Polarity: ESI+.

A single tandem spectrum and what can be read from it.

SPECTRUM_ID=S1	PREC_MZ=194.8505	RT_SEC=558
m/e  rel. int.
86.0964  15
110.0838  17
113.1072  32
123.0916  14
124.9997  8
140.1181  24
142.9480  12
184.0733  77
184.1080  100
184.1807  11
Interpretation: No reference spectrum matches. Formula: undetermined.
